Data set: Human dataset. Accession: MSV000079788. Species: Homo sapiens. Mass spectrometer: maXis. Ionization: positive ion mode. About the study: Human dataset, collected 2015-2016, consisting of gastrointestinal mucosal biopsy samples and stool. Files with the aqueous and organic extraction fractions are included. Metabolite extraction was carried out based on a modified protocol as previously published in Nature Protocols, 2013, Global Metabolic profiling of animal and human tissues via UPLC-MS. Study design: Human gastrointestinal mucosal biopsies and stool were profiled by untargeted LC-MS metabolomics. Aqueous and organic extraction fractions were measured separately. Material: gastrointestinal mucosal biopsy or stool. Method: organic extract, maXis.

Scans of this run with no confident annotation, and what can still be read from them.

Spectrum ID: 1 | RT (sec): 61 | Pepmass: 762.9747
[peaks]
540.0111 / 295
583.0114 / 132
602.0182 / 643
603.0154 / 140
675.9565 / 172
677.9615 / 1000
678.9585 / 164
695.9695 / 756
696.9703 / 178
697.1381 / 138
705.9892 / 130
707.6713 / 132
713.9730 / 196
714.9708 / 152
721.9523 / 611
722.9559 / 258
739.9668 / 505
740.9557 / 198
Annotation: Losses from the precursor: CH4S to 714.9708. Formula: undetermined. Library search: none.

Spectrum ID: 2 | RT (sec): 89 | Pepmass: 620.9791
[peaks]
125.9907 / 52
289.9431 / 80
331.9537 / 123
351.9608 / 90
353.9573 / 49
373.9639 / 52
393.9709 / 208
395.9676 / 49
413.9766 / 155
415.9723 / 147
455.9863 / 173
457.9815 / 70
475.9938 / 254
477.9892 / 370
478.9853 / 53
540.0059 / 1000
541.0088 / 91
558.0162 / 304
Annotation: Reads as inorganic or metal-containing ion.

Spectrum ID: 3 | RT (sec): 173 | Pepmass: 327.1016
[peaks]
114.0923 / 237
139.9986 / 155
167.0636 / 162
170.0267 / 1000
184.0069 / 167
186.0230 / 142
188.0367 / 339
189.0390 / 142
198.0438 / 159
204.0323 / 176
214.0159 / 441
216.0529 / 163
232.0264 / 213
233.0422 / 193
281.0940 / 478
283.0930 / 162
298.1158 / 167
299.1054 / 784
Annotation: Losses from the precursor: CO to 299.1054. Low-mass fragments fit 114.0923 C6H12NO+. Candidate ion formulas, none certain: C14H19N2O5S+ (84% of fragment height). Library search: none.

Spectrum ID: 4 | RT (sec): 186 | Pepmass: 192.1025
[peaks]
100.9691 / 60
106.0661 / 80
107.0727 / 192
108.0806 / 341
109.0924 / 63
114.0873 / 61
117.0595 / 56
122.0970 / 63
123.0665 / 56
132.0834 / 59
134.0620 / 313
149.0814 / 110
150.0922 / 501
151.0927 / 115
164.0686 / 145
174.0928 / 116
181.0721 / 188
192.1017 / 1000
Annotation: The ion is C11H14NO2+.

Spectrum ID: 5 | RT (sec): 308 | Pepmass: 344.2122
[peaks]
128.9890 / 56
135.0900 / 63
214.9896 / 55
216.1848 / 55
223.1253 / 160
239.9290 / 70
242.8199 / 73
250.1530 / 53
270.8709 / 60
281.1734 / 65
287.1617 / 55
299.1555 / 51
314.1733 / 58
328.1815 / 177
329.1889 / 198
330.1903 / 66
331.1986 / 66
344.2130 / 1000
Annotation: [M+H]+ of C23H25N3; best candidate, uncertain: Methyl violet 2B free base, CN(C)c1ccc(C(=C2C=CC(=N)C=C2)c2ccc(N(C)C)cc2)cc1.

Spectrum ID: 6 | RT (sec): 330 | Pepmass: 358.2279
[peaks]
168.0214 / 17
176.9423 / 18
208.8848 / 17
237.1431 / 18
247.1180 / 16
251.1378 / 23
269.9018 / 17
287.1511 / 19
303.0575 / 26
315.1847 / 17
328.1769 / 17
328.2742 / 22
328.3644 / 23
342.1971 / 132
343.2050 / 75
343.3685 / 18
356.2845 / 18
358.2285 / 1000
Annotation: Best ion formula, uncertain: C24H28N3+.

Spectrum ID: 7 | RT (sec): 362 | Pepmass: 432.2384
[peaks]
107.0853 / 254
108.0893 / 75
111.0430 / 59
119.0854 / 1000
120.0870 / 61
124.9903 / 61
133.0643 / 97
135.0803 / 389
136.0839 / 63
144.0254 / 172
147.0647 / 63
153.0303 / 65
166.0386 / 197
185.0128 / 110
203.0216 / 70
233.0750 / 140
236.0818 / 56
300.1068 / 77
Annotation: Best ion formula, uncertain: C24H34NO6+.
Annotated peaks: 147.0647: C6H11O4+; 135.0803: C9H11O+; 133.0643: C9H9O+; 119.0854: C9H11+; 111.0430: C6H7O2+; 107.0853: C8H11+

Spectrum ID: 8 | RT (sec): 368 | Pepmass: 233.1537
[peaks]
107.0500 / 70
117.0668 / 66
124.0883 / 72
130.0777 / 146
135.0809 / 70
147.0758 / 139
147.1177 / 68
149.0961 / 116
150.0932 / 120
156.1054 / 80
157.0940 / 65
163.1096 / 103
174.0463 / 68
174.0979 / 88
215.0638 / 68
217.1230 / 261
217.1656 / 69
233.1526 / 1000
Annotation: The ion is C15H21O2+.
